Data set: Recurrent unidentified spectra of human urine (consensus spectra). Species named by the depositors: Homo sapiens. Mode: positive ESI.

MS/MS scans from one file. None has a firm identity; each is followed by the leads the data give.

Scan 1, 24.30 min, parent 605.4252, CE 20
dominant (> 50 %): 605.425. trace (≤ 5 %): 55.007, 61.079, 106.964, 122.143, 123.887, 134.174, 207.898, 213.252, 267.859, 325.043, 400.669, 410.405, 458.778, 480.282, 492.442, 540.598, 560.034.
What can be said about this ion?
The ion is C30H62NaO10+. Another ion of the same compound would help confirm this.

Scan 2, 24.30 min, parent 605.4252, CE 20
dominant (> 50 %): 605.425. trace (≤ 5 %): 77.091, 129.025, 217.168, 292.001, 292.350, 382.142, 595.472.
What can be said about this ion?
The ion is C30H62NaO10+. Another ion of the same compound would help confirm this.

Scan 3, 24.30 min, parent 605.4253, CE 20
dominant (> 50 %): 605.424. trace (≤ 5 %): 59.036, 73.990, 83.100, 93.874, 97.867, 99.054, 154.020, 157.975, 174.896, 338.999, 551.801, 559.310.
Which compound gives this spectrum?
The ion is C30H62NaO10+. Another ion of the same compound would help confirm this.

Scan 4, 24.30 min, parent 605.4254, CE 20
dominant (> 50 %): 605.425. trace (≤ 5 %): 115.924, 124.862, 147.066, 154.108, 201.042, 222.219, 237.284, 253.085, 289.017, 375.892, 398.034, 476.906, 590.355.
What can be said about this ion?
The ion is C30H62NaO10+. Another ion of the same compound would help confirm this.

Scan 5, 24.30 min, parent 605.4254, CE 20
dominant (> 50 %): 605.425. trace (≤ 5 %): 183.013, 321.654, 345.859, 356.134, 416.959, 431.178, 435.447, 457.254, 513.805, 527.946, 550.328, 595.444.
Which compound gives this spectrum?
The ion is C30H62NaO10+. Another ion of the same compound would help confirm this.

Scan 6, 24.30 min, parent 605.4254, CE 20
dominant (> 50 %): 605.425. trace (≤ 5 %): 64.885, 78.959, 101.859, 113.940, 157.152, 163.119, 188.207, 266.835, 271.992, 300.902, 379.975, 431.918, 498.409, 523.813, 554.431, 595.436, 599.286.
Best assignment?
The ion is C30H62NaO10+. Another ion of the same compound would help confirm this.

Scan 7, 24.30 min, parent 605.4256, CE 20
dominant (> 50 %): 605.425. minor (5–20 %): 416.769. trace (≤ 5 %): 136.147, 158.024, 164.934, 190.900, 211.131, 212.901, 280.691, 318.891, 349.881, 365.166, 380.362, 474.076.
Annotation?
The ion is C30H62NaO10+. Another ion of the same compound would help confirm this.

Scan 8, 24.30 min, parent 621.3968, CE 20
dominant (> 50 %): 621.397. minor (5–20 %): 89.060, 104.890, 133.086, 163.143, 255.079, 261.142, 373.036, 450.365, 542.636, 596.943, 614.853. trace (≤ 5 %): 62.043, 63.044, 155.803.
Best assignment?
Ion formula probably C30H62KO10+. Another ion of the same compound would help confirm this.
